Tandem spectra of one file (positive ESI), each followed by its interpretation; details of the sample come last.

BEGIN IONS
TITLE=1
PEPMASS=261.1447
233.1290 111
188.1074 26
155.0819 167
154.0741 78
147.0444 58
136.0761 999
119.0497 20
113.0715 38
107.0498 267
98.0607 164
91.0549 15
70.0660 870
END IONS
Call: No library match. No confident formula. Fragments with one fitting formula: 155.0819 C7H11N2O2+, 98.0607 C5H8NO+. RT 3.6 min.

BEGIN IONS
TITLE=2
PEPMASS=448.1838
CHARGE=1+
448.1860 137 precursor
431.1571 274 C20H23N4O7+
410.8014 75
397.9765 70
374.9079 68
361.2699 77
302.1145 139 C15H16N3O4+
285.0878 428 C15H13N2O4+
262.1042 407 C9H16N3O6+
245.0773 87 C9H13N2O6+
239.2466 70
185.0568 64 C7H9N2O4+
170.0604 827 C11H8NO+
159.0921 999 C10H11N2+
156.0768 63 C6H10N3O2+
152.0573 71 C5H6N5O+
147.0770 906 C5H11N2O3+
132.0813 109 C9H10N+
130.0656 581 C9H8N+
130.0504 503 C5H8NO3+
101.0714 82 C4H9N2O+
84.0451 99 C4H6NO+
70.0661 127 C4H8N+
69.8869 68
52.9823 55
END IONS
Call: Tentatively NC(=O)CCC(NC(=O)C(CC(=O)O)NC(=O)C(N)Cc1c[nH]c2ccccc12)C(=O)O or a related isomer (C20H25N5O7, [M+H]+). (p = 0.70). RT 3.6 min.
Ranked candidates for C20H25N5O7 [M+H]+: NC(=O)CCC(NC(=O)C(CC(=O)O)NC(=O)C(N)Cc1c[nH]c2ccccc12)C(=O)O, p=70% | not listed, p=30%

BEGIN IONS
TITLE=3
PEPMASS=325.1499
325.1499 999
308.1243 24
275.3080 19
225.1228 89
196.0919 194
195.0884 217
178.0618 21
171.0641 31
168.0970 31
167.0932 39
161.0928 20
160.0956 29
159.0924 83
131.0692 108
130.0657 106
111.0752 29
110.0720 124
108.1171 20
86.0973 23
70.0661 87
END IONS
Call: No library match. No confident formula. Neutral losses: NH3 to 308.1243. Fragments with one fitting formula: 167.0932 C7H11N4O+, 161.0928 C6H13N2O3+, 159.0924 C10H11N2+, 130.0657 C9H8N+, 110.0720 C5H8N3+, 86.0973 C5H12N+. RT 3.8 min.

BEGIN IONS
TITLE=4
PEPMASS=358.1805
358.1804 999 precursor
349.6850 42
340.1190 38
316.1188 66
302.1028 36
298.1079 220
289.0388 36
284.0921 117
250.1411 29
245.1143 52
227.0856 70 C10H15N2O2S+
212.0990 29
207.2587 29
200.2237 27
199.0543 415 C8H11N2O2S+
171.0593 959 C7H11N2OS+
159.0921 50 C10H11N2+
151.0874 37
129.1029 44 C6H13N2O+
126.9220 40
102.0381 293 C4H8NS+
86.0972 75 C5H12N+
74.0066 44 C2H4NS+
70.0660 501 C4H8N+
70.0172 29
62.9366 25
END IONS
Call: Likely formula C16H27N3O4S ([M+H]+, ion C16H28N3O4S+). (p = 0.73). RT 3.9 min.

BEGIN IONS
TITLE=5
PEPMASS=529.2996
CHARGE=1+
520.0786 38
386.3773 31
317.1465 999 C12H21N4O6+
300.1194 123 C12H18N3O6+
299.1357 56 C12H19N4O5+
220.0934 176 C7H14N3O5+
213.1605 34
212.1036 417 C9H14N3O3+
203.9036 31
203.0671 143 C7H11N2O5+
202.0829 41 C7H12N3O4+
185.1650 39
184.1088 53 C8H14N3O2+
167.0818 58 C8H11N2O2+
86.0972 171 C5H12N+
82.9631 27
72.0816 52 C4H10N+
70.0661 715 C4H8N+
60.0039 23
END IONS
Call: Tentatively CCC(C)C(N)C(=O)NC(C(=O)N1CCCC1C(=O)NC(CC(N)=O)C(=O)NC(CO)C(=O)O)C(C)C or a related isomer (C23H40N6O8, [M+H]+). Likely class: Polypeptides. (p = 0.51). RT 4.0 min.

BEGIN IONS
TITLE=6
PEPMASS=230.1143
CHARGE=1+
230.1146 195 precursor
213.0876 103 C9H13N2O4+
182.1013 415
181.0977 69
154.1063 10
133.0612 77 C4H9N2O3+
126.0748 46
125.0715 31
117.0747 36
116.0711 53 C5H10NO2+
87.1006 12
86.0972 19
71.0695 22
70.0660 999 C4H8N+
END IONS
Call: Tentatively prolylasparagine, NC(=O)CC(NC(=O)C1CCCN1)C(=O)O or a related isomer (C9H15N3O4, [M+H]+). (p = 0.65). RT 4.0 min.
Ranked candidates for C9H15N3O4 [M+H]+: prolylasparagine, NC(=O)CC(NC(=O)C1CCCN1)C(=O)O, p=65% | not listed, p=35%

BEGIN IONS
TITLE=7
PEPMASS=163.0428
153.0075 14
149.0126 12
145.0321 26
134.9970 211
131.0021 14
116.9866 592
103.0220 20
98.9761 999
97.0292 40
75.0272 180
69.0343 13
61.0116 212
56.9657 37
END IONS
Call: Tentative composition C6H11O3S+. Much of the strong signal is not assigned to this ion. RT 4.0 min.

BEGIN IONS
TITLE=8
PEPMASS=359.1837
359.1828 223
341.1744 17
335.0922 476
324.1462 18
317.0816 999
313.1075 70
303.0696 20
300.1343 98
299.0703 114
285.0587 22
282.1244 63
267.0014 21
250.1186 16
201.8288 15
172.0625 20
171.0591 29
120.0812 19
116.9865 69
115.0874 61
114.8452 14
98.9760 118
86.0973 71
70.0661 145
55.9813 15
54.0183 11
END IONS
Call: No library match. No confident formula. Fragments with one fitting formula: 115.0874 C5H11N2O+, 86.0973 C5H12N+. RT 4.0 min.

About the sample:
Organism or sample type: Pseudomonas putida
Mass spectrometer: Q Exactive
Preparation in this study: Strains cultured, extracted and analyzed by LC-MS/MS on a Q Exactive.
Strain: NA-1
Study: Tiny Earth JGI strains Batch 1
